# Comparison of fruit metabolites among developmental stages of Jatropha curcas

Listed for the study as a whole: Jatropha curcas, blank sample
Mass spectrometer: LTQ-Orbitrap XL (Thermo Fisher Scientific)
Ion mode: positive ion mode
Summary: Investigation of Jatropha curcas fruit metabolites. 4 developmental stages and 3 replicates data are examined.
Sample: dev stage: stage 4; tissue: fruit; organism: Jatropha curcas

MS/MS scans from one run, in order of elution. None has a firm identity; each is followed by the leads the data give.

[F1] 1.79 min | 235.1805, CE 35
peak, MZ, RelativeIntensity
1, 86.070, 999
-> Ion formula probably C14H23N2O+. A better scan would help confirm this. Much of the strong signal is not assigned to this ion.

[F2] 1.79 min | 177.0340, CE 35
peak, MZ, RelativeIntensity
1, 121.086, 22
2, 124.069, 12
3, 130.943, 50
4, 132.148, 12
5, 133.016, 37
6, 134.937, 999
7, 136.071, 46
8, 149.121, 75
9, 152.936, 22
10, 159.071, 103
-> Likely inorganic or metal-containing ion. A better scan would help confirm this.

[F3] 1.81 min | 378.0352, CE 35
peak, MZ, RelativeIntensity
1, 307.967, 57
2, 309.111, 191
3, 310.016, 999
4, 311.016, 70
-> Likely inorganic or metal-containing ion. A better scan would help confirm this.

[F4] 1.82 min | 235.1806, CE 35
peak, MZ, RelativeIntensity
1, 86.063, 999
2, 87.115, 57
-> Ion formula probably C14H23N2O+. A better scan would help confirm this. Much of the strong signal is not assigned to this ion.

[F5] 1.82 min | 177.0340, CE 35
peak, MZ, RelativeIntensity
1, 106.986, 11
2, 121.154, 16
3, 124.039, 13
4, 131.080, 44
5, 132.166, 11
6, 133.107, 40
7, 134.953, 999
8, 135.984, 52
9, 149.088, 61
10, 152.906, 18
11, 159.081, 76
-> Likely inorganic or metal-containing ion. A better scan would help confirm this.

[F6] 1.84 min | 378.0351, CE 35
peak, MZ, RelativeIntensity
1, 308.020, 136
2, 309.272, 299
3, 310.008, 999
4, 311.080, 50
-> Likely inorganic or metal-containing ion. A better scan would help confirm this.

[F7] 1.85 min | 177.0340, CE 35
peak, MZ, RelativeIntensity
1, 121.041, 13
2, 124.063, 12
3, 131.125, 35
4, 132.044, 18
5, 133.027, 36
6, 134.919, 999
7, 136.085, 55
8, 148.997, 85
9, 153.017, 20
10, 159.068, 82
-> Likely inorganic or metal-containing ion. A better scan would help confirm this.

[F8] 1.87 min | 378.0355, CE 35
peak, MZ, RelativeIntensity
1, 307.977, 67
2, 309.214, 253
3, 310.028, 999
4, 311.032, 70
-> Likely inorganic or metal-containing ion. A better scan would help confirm this.
